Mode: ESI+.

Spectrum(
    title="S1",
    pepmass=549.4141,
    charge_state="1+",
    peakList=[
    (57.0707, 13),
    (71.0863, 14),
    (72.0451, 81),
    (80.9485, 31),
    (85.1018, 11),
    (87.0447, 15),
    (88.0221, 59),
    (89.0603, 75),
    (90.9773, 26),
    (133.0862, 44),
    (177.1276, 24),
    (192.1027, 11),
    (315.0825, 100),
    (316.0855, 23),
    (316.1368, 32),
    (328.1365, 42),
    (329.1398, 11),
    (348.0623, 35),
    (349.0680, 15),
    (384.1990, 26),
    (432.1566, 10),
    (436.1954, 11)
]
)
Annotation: By mass alone: 133.0862 C6H13O3+, 89.0603 C4H9O2+, 87.0447 C4H7O2+, 85.1018 C6H13+, 72.0451 C3H6NO+, 71.0863 C5H11+, 57.0707 C4H9+. Formula: undetermined. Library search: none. Retention 6.2 min.

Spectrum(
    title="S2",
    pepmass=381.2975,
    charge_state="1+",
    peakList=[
    (57.0708, 23, "C4H9+"),
    (69.0706, 42, "C5H9+"),
    (71.0863, 23, "C5H11+"),
    (80.9485, 100),
    (81.0706, 46, "C6H9+"),
    (82.9456, 20),
    (83.0861, 53, "C6H11+"),
    (85.1018, 18, "C6H13+"),
    (89.0604, 29),
    (90.9773, 37),
    (95.0861, 78, "C7H11+"),
    (97.1016, 47, "C7H13+"),
    (107.9671, 48),
    (109.1015, 69, "C8H13+"),
    (111.1173, 19, "C8H15+"),
    (121.1016, 21, "C9H13+"),
    (123.1173, 45),
    (135.1169, 23, "C10H15+"),
    (137.1328, 23, "C10H17+"),
    (142.0683, 30),
    (164.9200, 40),
    (166.0866, 18)
]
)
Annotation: Best ion formula, uncertain: C21H42NaO4+. Estimated probability 0.87. Retention 6.3 min.

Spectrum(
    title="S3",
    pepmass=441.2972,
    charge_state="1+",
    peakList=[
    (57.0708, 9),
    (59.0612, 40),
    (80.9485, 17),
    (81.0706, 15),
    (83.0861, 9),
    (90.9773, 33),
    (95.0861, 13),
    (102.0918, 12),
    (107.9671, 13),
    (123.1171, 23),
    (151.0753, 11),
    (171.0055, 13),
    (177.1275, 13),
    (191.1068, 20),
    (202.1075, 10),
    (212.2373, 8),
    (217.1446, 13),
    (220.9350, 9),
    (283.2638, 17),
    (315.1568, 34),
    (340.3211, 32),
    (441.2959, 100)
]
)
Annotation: By mass alone: 102.0918 C5H12NO+, 95.0861 C7H11+, 83.0861 C6H11+, 81.0706 C6H9+, 59.0612 C2H7N2+, 57.0708 C4H9+. Formula: undetermined. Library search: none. Retention 6.2 min.

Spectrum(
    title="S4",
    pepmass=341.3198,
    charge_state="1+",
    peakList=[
    (57.0707, 24, "C4H9+"),
    (69.0706, 29, "C5H9+"),
    (71.0863, 25, "C5H11+"),
    (80.9485, 31),
    (81.0706, 36, "C6H9+"),
    (83.0862, 39, "C6H11+"),
    (95.0860, 50, "C7H11+"),
    (97.1017, 36, "C7H13+"),
    (98.1056, 24),
    (107.0859, 25, "C8H11+"),
    (109.1016, 46, "C8H13+"),
    (121.1015, 28, "C9H13+"),
    (123.1170, 31),
    (135.1170, 27, "C10H15+"),
    (145.1013, 47, "C11H13+"),
    (149.1326, 32, "C11H17+"),
    (159.1170, 98, "C12H15+"),
    (173.1326, 37, "C13H17+"),
    (187.1483, 26, "C14H19+"),
    (215.1795, 30, "C16H23+"),
    (229.1954, 24, "C17H25+"),
    (341.3203, 100, "C25H41+ (precursor)")
]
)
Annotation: Best ion formula, uncertain: C25H41+. Estimated probability 0.76. Retention 6.3 min.
Ranked candidates for C25H42O [M+H-H2O]+: Nymphayol, CCCCC(C)C1CCC2C3CC=C4CC(O)CCC4(C)C3CCC12C: 0.37; CC(C)CCC(C)C1CCC2C3CC=C4CC(O)CCC4C3CCC12C: 0.08; CC(C)CC(C)C1CCC2C3CC=C4CC(O)CCC4(C)C3CCC12C: 0.06; none of these: 0.49

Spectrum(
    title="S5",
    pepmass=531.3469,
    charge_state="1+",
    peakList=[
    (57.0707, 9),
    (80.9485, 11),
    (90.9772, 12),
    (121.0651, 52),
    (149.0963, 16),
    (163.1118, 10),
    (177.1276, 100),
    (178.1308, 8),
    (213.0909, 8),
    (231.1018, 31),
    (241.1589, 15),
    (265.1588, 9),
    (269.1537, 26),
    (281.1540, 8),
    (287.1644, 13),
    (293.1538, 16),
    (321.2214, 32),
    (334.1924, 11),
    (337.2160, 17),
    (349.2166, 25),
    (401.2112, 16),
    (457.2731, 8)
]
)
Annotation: Candidate ion formulas, none certain: C35H47O4+ 0.75. Under C35H47O4+: main product ions: 401.2112 C27H29O3+, 349.2166 C24H29O2+, 337.2160 C23H29O2+, 321.2214 C23H29O+, 293.1538 C20H21O2+, 287.1644 C18H23O3+, 281.1540 C19H21O2+, 269.1537 C18H21O2+, 265.1588 C19H21O+, 241.1589 C17H21O+, 231.1018 C14H15O3+, 213.0909 C14H13O2+, 177.1276 C12H17O+, 163.1118 C11H15O+, 149.0963 C10H13O+, 121.0651 C8H9O+, 57.0707 C4H9+. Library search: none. Retention 6.2 min.

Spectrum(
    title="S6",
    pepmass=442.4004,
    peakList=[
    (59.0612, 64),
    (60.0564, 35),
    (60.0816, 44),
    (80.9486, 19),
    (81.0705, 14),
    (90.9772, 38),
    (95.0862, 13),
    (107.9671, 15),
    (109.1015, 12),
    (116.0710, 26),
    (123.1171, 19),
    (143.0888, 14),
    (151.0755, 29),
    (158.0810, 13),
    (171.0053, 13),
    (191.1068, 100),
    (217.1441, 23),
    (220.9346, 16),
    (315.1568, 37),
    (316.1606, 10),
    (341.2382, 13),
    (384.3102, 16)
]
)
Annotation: By mass alone: 116.0710 C5H10NO2+, 109.1015 C8H13+, 95.0862 C7H11+, 81.0705 C6H9+, 60.0816 C3H10N+, 59.0612 C2H7N2+. Candidate ion formulas, none certain: C25H52N3O3+ 0.45. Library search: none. Retention 6.2 min.

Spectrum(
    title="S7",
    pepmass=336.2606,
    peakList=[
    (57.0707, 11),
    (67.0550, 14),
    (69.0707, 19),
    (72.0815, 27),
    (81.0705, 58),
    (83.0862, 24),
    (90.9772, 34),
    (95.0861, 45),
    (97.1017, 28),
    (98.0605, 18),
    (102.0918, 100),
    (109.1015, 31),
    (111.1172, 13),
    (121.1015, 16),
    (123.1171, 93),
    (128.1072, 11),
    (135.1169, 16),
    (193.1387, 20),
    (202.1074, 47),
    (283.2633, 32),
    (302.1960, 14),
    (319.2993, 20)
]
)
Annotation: By mass alone: 135.1169 C10H15+, 128.1072 C7H14NO+, 121.1015 C9H13+, 111.1172 C8H15+, 109.1015 C8H13+, 102.0918 C5H12NO+, 98.0605 C5H8NO+, 97.1017 C7H13+, 95.0861 C7H11+, 83.0862 C6H11+, 81.0705 C6H9+, 72.0815 C4H10N+, 69.0707 C5H9+, 67.0550 C5H7+, 57.0707 C4H9+. Formula: undetermined. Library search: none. Retention 6.3 min.

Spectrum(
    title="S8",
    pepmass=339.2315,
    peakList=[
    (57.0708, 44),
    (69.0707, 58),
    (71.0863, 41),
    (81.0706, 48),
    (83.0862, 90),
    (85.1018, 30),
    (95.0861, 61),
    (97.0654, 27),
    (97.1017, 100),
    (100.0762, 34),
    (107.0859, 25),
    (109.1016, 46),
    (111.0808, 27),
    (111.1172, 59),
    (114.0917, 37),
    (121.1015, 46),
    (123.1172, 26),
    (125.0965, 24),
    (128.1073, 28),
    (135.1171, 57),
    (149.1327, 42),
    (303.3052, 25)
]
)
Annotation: By mass alone: 149.1327 C11H17+, 135.1171 C10H15+, 128.1073 C7H14NO+, 125.0965 C8H13O+, 121.1015 C9H13+, 114.0917 C6H12NO+, 111.1172 C8H15+, 111.0808 C7H11O+, 109.1016 C8H13+, 107.0859 C8H11+, 100.0762 C5H10NO+, 97.1017 C7H13+, 97.0654 C6H9O+, 95.0861 C7H11+, 85.1018 C6H13+, 83.0862 C6H11+, 81.0706 C6H9+, 71.0863 C5H11+, 69.0707 C5H9+, 57.0708 C4H9+. Formula: undetermined. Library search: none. Retention 6.2 min.

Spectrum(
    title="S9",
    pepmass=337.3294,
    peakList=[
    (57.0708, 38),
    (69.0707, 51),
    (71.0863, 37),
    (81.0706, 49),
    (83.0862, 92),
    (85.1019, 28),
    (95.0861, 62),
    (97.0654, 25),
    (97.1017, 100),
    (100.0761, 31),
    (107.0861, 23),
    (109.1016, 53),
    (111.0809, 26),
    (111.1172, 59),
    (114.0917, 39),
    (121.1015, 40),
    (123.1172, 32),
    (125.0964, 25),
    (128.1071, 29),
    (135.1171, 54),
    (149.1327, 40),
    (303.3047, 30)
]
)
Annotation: Best ion formula, uncertain: C22H42NO+. What was isolated is the M+1 isotope of that ion. Estimated probability 0.58. Retention 6.3 min.

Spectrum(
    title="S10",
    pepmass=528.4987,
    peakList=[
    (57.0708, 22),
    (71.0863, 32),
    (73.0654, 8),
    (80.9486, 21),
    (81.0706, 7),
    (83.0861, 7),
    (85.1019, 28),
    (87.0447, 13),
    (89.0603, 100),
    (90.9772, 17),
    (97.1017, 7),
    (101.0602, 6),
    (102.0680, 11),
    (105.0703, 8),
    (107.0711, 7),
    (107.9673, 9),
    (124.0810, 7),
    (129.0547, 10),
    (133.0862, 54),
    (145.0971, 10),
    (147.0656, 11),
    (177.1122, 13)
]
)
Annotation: By mass alone: 145.0971 C6H13N2O2+, 133.0862 C6H13O3+, 107.0711 C4H11O3+, 105.0703 C8H9+, 101.0602 C5H9O2+, 97.1017 C7H13+, 89.0603 C4H9O2+, 87.0447 C4H7O2+, 85.1019 C6H13+, 83.0861 C6H11+, 81.0706 C6H9+, 73.0654 C4H9O+, 71.0863 C5H11+, 57.0708 C4H9+. Formula: undetermined. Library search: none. Retention 6.2 min.

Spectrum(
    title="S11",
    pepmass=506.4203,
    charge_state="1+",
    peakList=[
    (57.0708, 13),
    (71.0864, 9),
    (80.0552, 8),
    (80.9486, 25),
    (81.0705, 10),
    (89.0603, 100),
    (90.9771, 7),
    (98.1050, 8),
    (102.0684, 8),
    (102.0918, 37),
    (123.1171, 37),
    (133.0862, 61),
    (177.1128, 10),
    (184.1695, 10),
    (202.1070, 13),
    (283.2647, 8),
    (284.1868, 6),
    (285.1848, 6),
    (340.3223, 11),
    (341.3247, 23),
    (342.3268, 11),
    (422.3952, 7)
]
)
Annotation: By mass alone: 133.0862 C6H13O3+, 102.0918 C5H12NO+, 89.0603 C4H9O2+, 81.0705 C6H9+, 71.0864 C5H11+, 57.0708 C4H9+. Formula: undetermined. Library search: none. Retention 6.3 min.

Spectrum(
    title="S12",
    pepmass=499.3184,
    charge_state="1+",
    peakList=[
    (57.0708, 62, "C4H9+"),
    (71.0863, 69, "C5H11+"),
    (80.9486, 84),
    (81.0704, 24, "C6H9+"),
    (82.9457, 27),
    (85.1019, 65, "C6H13+"),
    (86.1053, 18),
    (89.0603, 58),
    (90.9772, 83),
    (95.0860, 19, "C7H11+"),
    (101.0602, 43, "C5H9O2+"),
    (105.0703, 95, "C8H9+"),
    (107.9672, 53),
    (111.0443, 22, "C6H7O2+"),
    (123.1172, 23),
    (129.0548, 33, "C6H9O3+"),
    (133.0863, 22),
    (147.0653, 38, "C6H11O4+"),
    (202.1075, 22),
    (220.9341, 17),
    (236.1493, 100),
    (482.3853, 21)
]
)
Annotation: Best ion formula, uncertain: C29H48KO4+. Estimated probability 0.70. Retention 6.3 min.

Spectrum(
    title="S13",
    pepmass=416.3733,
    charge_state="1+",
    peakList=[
    (69.0707, 5, "C5H9+"),
    (80.9485, 23),
    (81.0707, 5, "C6H9+"),
    (82.9455, 10),
    (89.0604, 24),
    (90.9773, 32),
    (91.0585, 9),
    (95.0862, 8, "C7H11+"),
    (97.1018, 5, "C7H13+"),
    (103.0395, 5, "C4H7O3+"),
    (107.9672, 7),
    (109.1016, 6, "C8H13+"),
    (119.0859, 100, "C9H11+"),
    (120.0891, 11),
    (123.1172, 5),
    (133.0862, 10),
    (147.0658, 6, "C6H11O4+"),
    (149.0199, 4),
    (202.1075, 4),
    (220.9351, 6),
    (236.1507, 7),
    (344.9776, 7)
]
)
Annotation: Best ion formula, uncertain: C24H50NO4+. Estimated probability 0.71. Retention 6.3 min.

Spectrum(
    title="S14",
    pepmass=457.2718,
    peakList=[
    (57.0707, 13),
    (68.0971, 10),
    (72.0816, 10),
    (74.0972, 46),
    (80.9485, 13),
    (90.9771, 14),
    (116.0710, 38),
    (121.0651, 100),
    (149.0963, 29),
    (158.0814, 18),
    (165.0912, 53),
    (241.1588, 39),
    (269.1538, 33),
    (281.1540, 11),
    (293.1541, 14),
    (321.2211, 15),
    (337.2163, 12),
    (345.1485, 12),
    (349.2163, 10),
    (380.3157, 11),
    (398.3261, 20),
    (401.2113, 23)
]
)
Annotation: Neutral losses: C4H8 to 401.2113. By mass alone: 121.0651 C8H9O+, 116.0710 C5H10NO2+, 74.0972 C4H12N+, 72.0816 C4H10N+, 57.0707 C4H9+. Candidate ion formulas, none certain: C23H41N2O5S+ 0.13. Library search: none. Retention 6.2 min.

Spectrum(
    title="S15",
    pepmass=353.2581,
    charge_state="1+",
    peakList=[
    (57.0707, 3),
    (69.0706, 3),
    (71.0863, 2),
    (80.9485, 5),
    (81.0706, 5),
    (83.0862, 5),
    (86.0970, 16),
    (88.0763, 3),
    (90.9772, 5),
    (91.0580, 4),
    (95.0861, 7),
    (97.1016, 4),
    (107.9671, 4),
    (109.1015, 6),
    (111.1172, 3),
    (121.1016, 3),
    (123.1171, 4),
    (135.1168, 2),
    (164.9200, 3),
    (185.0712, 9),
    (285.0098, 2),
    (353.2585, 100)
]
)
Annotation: By mass alone: 135.1168 C10H15+, 121.1016 C9H13+, 111.1172 C8H15+, 109.1015 C8H13+, 97.1016 C7H13+, 95.0861 C7H11+, 88.0763 C4H10NO+, 86.0970 C5H12N+, 83.0862 C6H11+, 81.0706 C6H9+, 71.0863 C5H11+, 69.0706 C5H9+, 57.0707 C4H9+. Candidate ion formulas, none certain: C23H33N2O+ 0.25. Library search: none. Retention 6.2 min.

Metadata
Organism: Mus musculus
Instrument: Q Exactive Plus
Material: cells
Treatment: imidacloprid
Strain: Neuro-2a
Study: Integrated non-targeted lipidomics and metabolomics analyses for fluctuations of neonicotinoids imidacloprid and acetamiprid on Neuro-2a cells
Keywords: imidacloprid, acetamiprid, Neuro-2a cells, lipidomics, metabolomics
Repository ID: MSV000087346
